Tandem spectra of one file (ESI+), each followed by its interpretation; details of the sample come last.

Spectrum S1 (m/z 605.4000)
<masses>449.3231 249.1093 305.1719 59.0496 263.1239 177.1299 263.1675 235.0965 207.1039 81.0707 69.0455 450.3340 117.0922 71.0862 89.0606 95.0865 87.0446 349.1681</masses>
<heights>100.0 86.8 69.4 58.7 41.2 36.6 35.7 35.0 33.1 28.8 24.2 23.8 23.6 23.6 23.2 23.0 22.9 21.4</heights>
Fragments with one fitting formula: 117.0922 C6H13O2+, 95.0865 C7H11+, 89.0606 C4H9O2+, 87.0446 C4H7O2+, 81.0707 C6H9+, 71.0862 C5H11+, 69.0455 C3H5N2+, 59.0496 C3H7O+. Possible markers: 89.0606 (polyethylene glycol unit). No formula scored well. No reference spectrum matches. It comes off at 343 s.

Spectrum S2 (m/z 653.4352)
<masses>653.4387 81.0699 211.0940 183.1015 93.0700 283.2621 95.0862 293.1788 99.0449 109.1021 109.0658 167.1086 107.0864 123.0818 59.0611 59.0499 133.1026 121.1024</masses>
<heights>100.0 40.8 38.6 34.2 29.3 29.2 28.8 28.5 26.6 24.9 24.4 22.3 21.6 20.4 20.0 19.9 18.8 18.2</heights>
Fragments with one fitting formula: 123.0818 C8H11O+, 121.1024 C9H13+, 109.1021 C8H13+, 109.0658 C7H9O+, 107.0864 C8H11+, 95.0862 C7H11+, 93.0700 C7H9+, 81.0699 C6H9+, 59.0611 C2H7N2+, 59.0499 C3H7O+. No formula scored well. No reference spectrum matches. It comes off at 344 s.

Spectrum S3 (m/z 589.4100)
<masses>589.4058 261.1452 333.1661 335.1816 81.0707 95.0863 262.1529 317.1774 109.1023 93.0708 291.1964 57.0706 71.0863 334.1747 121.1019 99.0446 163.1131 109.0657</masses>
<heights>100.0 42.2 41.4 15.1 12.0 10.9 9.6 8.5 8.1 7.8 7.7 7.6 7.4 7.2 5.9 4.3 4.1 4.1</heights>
Tentative composition C33H58NaO7+. A better scan would help confirm this. It comes off at 344 s.
Peak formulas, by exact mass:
  589.4058: precursor
  335.1816: C17H28NaO5+
  333.1661: C17H26NaO5+
  317.1774: C19H25O4+
  291.1964: C18H27O3+
  261.1452: C14H22NaO3+
  163.1131: C11H15O+
  121.1019: C9H13+
  109.1023: C8H13+
  109.0657: C7H9O+
  99.0446: C5H7O2+
  95.0863: C7H11+
  93.0708: C7H9+
  81.0707: C6H9+
  71.0863: C5H11+
  57.0706: C4H9+

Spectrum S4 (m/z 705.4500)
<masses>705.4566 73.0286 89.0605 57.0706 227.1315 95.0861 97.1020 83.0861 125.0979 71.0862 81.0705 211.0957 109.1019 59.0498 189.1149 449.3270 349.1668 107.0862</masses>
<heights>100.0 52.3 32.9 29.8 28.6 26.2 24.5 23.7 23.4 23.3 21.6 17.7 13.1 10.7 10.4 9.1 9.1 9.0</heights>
Tentative composition C38H66NaO10+. It comes off at 344 s.
Peak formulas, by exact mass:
  705.4566: precursor
  349.1668: C19H25O6+
  109.1019: C8H13+
  107.0862: C8H11+
  97.1020: C7H13+
  95.0861: C7H11+
  83.0861: C6H11+
  81.0705: C6H9+
  73.0286: C3H5O2+
  71.0862: C5H11+
  59.0498: C3H7O+
  57.0706: C4H9+

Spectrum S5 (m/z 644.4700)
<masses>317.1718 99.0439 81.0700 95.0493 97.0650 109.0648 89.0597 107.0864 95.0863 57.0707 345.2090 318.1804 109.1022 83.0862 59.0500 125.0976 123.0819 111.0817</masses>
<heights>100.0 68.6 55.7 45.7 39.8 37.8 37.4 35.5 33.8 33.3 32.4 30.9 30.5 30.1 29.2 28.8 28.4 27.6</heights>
Fragments with one fitting formula: 123.0819 C8H11O+, 111.0817 C7H11O+, 109.1022 C8H13+, 107.0864 C8H11+, 95.0863 C7H11+, 89.0597 C4H9O2+, 83.0862 C6H11+, 81.0700 C6H9+, 59.0500 C3H7O+, 57.0707 C4H9+. Possible markers: 89.0597 (polyethylene glycol unit). Tentative formulas, best first: C35H66NO9+ (96% of fragment height). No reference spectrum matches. It comes off at 345 s.

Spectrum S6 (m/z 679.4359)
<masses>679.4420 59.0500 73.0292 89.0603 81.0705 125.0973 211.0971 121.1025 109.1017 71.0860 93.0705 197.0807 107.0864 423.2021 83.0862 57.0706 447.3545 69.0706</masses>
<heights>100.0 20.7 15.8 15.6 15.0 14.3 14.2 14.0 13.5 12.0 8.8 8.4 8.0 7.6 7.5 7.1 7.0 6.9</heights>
Tentative composition C36H64NaO10+. It comes off at 345 s.
Peak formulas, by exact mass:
  679.4420: precursor
  423.2021: C20H32NaO8+
  211.0971: C11H15O4+
  197.0807: C10H13O4+
  125.0973: C8H13O+
  121.1025: C9H13+
  109.1017: C8H13+
  107.0864: C8H11+
  93.0705: C7H9+
  83.0862: C6H11+
  81.0705: C6H9+
  73.0292: C3H5O2+
  71.0860: C5H11+
  69.0706: C5H9+
  59.0500: C3H7O+
  57.0706: C4H9+

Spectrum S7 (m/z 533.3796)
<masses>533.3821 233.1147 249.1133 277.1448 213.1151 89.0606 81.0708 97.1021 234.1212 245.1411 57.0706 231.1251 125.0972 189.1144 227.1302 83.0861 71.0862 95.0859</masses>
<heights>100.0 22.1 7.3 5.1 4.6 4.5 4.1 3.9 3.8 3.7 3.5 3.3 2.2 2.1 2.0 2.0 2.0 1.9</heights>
Ion C30H54NaO6+, likely [M+Na]+ of C30H54O6; structure open. Another ion of the same compound would help confirm this. It comes off at 346 s.
Peak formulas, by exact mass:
  533.3821: precursor
  277.1448: C16H21O4+
  249.1133: C14H17O4+
  233.1147: C12H18NaO3+
  125.0972: C8H13O+
  97.1021: C7H13+
  95.0859: C7H11+
  83.0861: C6H11+
  81.0708: C6H9+
  71.0862: C5H11+
  57.0706: C4H9+

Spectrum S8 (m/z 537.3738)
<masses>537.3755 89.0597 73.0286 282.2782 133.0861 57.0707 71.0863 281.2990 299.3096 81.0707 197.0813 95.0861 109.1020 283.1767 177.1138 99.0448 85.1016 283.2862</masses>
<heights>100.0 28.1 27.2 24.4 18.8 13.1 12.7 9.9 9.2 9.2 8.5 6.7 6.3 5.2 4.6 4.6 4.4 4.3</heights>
Tentative composition C29H54NaO7+. It comes off at 346 s.
Peak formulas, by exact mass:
  537.3755: precursor
  283.1767: C12H27O7+
  197.0813: C10H13O4+
  109.1020: C8H13+
  99.0448: C5H7O2+
  95.0861: C7H11+
  85.1016: C6H13+
  81.0707: C6H9+
  73.0286: C3H5O2+
  71.0863: C5H11+
  57.0707: C4H9+

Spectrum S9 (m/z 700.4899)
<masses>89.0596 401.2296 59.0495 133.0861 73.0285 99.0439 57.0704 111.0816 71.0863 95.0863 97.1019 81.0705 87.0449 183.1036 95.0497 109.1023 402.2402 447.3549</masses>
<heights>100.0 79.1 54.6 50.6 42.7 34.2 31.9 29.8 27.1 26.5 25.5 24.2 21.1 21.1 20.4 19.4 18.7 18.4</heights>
Fragments with one fitting formula: 111.0816 C7H11O+, 109.1023 C8H13+, 97.1019 C7H13+, 95.0863 C7H11+, 89.0596 C4H9O2+, 87.0449 C4H7O2+, 81.0705 C6H9+, 73.0285 C3H5O2+, 71.0863 C5H11+, 59.0495 C3H7O+, 57.0704 C4H9+. Possible markers: 89.0596 (polyethylene glycol unit). Tentative formulas, best first: C38H71NO8P+ (100% of fragment height). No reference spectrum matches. It comes off at 347 s.

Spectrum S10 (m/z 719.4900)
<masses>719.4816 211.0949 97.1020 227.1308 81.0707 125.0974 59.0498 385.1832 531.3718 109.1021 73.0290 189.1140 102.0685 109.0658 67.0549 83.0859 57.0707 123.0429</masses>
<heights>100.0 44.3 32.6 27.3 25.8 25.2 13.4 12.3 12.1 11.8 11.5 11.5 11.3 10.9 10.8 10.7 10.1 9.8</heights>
Fragments with one fitting formula: 125.0974 C8H13O+, 109.1021 C8H13+, 109.0658 C7H9O+, 97.1020 C7H13+, 83.0859 C6H11+, 81.0707 C6H9+, 73.0290 C3H5O2+, 67.0549 C5H7+, 59.0498 C3H7O+, 57.0707 C4H9+. No formula scored well. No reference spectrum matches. It comes off at 347 s.

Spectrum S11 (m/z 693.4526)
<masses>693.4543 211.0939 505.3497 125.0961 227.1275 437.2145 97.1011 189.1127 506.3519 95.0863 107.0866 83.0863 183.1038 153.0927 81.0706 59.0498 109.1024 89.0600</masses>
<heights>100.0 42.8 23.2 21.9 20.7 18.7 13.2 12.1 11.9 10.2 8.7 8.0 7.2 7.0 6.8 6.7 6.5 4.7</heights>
Tentative composition C37H66NaO10+. It comes off at 347 s.
Peak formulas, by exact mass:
  693.4543: precursor
  437.2145: C21H34NaO8+
  211.0939: C9H16NaO4+
  189.1127: C9H17O4+
  125.0961: C8H13O+
  109.1024: C8H13+
  107.0866: C8H11+
  97.1011: C7H13+
  95.0863: C7H11+
  83.0863: C6H11+
  81.0706: C6H9+
  59.0498: C3H7O+

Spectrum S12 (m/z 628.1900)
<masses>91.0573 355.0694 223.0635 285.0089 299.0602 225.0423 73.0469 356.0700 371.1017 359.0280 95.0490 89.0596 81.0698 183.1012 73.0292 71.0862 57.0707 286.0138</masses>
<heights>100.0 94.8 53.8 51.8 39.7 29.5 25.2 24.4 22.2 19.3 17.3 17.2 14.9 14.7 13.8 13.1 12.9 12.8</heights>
Likely siloxane background ion. It comes off at 347 s.

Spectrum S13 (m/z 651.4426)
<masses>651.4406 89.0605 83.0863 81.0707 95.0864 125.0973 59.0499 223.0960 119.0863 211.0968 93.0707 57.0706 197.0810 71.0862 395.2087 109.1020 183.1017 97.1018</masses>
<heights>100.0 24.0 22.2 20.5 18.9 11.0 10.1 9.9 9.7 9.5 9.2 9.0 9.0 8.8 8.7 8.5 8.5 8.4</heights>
Tentative composition C35H64NaO9+. It comes off at 347 s.
Peak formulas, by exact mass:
  651.4406: precursor
  211.0968: C11H15O4+
  197.0810: C10H13O4+
  183.1017: C10H15O3+
  125.0973: C8H13O+
  119.0863: C9H11+
  109.1020: C8H13+
  97.1018: C7H13+
  95.0864: C7H11+
  93.0707: C7H9+
  83.0863: C6H11+
  81.0707: C6H9+
  71.0862: C5H11+
  59.0499: C3H7O+
  57.0706: C4H9+

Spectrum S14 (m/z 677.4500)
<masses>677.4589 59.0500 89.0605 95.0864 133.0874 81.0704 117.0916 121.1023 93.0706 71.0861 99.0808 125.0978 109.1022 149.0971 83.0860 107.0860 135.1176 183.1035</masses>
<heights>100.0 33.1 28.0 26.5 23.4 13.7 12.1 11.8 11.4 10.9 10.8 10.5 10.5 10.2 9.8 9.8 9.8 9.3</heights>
Fragments with one fitting formula: 149.0971 C10H13O+, 135.1176 C10H15+, 121.1023 C9H13+, 109.1022 C8H13+, 107.0860 C8H11+, 95.0864 C7H11+, 93.0706 C7H9+, 89.0605 C4H9O2+, 83.0860 C6H11+, 81.0704 C6H9+, 71.0861 C5H11+, 59.0500 C3H7O+. Possible markers: 89.0605 (polyethylene glycol unit). No formula scored well. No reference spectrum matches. It comes off at 348 s.

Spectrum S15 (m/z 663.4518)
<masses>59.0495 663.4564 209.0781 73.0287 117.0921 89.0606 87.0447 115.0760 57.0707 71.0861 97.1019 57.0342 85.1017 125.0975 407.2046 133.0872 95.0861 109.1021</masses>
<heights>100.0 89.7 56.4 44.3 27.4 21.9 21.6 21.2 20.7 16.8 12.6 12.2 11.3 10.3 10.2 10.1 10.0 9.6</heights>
Fragments with one fitting formula: 125.0975 C8H13O+, 117.0921 C6H13O2+, 109.1021 C8H13+, 97.1019 C7H13+, 95.0861 C7H11+, 89.0606 C4H9O2+, 87.0447 C4H7O2+, 85.1017 C6H13+, 73.0287 C3H5O2+, 71.0861 C5H11+, 59.0495 C3H7O+, 57.0707 C4H9+, 57.0342 C3H5O+. Possible markers: 89.0606 (polyethylene glycol unit). No formula scored well. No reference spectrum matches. It comes off at 348 s.

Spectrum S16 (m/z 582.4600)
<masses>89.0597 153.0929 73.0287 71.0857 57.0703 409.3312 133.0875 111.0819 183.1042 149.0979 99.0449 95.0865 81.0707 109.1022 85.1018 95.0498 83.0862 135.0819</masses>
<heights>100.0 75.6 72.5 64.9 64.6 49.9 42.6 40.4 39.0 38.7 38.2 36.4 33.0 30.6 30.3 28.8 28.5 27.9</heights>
Ion formula C30H64NO9+; adduct and structure open. A better scan would help confirm this. It comes off at 349 s.
Peak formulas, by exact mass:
  135.0819: C9H11O+
  111.0819: C7H11O+
  109.1022: C8H13+
  99.0449: C5H7O2+
  95.0865: C7H11+
  95.0498: C6H7O+
  89.0597: C4H9O2+
  85.1018: C6H13+
  83.0862: C6H11+
  81.0707: C6H9+
  73.0287: C3H5O2+
  71.0857: C5H11+
  57.0703: C4H9+

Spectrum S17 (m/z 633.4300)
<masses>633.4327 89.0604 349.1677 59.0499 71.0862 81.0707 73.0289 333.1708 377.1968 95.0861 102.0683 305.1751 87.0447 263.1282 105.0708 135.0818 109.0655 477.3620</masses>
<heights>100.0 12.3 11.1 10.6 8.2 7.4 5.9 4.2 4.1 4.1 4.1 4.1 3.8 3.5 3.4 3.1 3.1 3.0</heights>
Fragments with one fitting formula: 105.0708 C8H9+, 95.0861 C7H11+, 89.0604 C4H9O2+, 87.0447 C4H7O2+, 81.0707 C6H9+, 73.0289 C3H5O2+, 71.0862 C5H11+, 59.0499 C3H7O+. Possible markers: 89.0604 (polyethylene glycol unit). No formula scored well. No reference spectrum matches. It comes off at 349 s.

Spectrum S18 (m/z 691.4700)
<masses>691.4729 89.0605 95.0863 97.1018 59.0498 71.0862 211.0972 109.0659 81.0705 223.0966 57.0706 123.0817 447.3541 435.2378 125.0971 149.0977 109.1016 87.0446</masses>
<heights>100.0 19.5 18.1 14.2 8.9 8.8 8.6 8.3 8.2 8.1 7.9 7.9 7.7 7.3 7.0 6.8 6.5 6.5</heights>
Tentative composition C38H68NaO9+. It comes off at 349 s.
Peak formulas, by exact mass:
  691.4729: precursor
  435.2378: C22H36NaO7+
  223.0966: C12H15O4+
  211.0972: C11H15O4+
  125.0971: C8H13O+
  123.0817: C8H11O+
  109.1016: C8H13+
  109.0659: C7H9O+
  97.1018: C7H13+
  95.0863: C7H11+
  87.0446: C4H7O2+
  81.0705: C6H9+
  71.0862: C5H11+
  59.0498: C3H7O+
  57.0706: C4H9+

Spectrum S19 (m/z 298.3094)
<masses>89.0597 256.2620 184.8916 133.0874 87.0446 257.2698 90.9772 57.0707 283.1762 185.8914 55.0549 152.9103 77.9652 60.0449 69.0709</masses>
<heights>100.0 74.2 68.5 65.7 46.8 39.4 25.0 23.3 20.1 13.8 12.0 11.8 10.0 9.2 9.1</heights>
Mass differences fit C3H6 to 256.2620. Fragments with one fitting formula: 89.0597 C4H9O2+, 87.0446 C4H7O2+, 69.0709 C5H9+, 60.0449 C2H6NO+, 57.0707 C4H9+, 55.0549 C4H7+. Possible markers: 89.0597 (polyethylene glycol unit). No formula scored well. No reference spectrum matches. It comes off at 350 s.

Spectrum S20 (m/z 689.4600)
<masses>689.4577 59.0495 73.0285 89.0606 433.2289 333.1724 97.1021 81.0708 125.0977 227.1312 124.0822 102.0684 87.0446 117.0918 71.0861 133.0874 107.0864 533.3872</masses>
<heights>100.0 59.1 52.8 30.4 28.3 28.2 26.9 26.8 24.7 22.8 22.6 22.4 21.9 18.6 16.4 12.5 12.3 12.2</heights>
Fragments with one fitting formula: 107.0864 C8H11+, 97.1021 C7H13+, 89.0606 C4H9O2+, 87.0446 C4H7O2+, 81.0708 C6H9+, 73.0285 C3H5O2+, 71.0861 C5H11+, 59.0495 C3H7O+. Possible markers: 89.0606 (polyethylene glycol unit). No formula scored well. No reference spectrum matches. It comes off at 350 s.

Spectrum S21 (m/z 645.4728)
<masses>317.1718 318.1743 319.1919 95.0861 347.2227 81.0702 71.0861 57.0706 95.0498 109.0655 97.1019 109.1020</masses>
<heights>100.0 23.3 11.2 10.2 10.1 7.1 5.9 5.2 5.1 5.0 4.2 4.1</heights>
Fragments with one fitting formula: 95.0861 C7H11+, 81.0702 C6H9+, 71.0861 C5H11+, 57.0706 C4H9+. No formula scored well. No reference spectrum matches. It comes off at 350 s.

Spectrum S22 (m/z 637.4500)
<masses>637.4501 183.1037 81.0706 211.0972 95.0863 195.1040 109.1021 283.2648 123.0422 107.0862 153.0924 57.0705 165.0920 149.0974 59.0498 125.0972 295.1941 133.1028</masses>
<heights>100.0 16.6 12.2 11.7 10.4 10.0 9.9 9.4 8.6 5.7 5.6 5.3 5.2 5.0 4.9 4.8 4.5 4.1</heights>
Fragments with one fitting formula: 153.0924 C9H13O2+, 125.0972 C8H13O+, 109.1021 C8H13+, 107.0862 C8H11+, 95.0863 C7H11+, 81.0706 C6H9+, 59.0498 C3H7O+, 57.0705 C4H9+. No formula scored well. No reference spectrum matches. It comes off at 351 s.

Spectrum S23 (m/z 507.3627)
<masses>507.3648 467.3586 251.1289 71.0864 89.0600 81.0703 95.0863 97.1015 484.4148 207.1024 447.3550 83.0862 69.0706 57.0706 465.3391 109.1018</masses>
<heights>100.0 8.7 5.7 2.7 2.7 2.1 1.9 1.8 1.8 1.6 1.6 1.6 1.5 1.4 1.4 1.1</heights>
Ion formula C28H52NaO6+; adduct and structure open. Class: Glycerolipids. A better scan would help confirm this. It comes off at 351 s.
Peak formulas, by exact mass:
  507.3648: precursor
  251.1289: C14H19O4+
  207.1024: C12H15O3+
  109.1018: C8H13+
  97.1015: C7H13+
  95.0863: C7H11+
  83.0862: C6H11+
  81.0703: C6H9+
  71.0864: C5H11+
  69.0706: C5H9+
  57.0706: C4H9+

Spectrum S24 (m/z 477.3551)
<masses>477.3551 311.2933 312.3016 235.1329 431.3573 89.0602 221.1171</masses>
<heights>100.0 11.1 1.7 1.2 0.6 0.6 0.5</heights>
Fragments with one fitting formula: 89.0602 C4H9O2+. Tentative formulas, best first: C29H49O5+ (90% of fragment height); C24H49N2O7+ (100% of fragment height). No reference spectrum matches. It comes off at 352 s.

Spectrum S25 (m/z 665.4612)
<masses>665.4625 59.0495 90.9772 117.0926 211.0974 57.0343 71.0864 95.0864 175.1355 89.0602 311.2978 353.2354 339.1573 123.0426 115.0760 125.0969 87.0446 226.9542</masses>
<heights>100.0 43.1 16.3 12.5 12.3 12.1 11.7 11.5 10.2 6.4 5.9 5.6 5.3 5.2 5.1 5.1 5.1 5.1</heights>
Ion C36H66NaO9+, likely [M+Na]+ of C36H66O9; structure open. A better scan would help confirm this. It comes off at 352 s.
Peak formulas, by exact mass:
  665.4625: precursor
  353.2354: C20H33O5+
  211.0974: C11H15O4+
  125.0969: C8H13O+
  115.0760: C6H11O2+
  95.0864: C7H11+
  87.0446: C4H7O2+
  71.0864: C5H11+
  59.0495: C3H7O+
  57.0343: C3H5O+

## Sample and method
Organism or sample type: Homo sapiens
Instrument: Q Exactive
Preparation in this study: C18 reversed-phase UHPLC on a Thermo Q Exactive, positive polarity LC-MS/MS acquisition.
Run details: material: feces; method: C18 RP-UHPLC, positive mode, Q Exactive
Study: ONR HumanStudy
Keywords: Sleep
Repository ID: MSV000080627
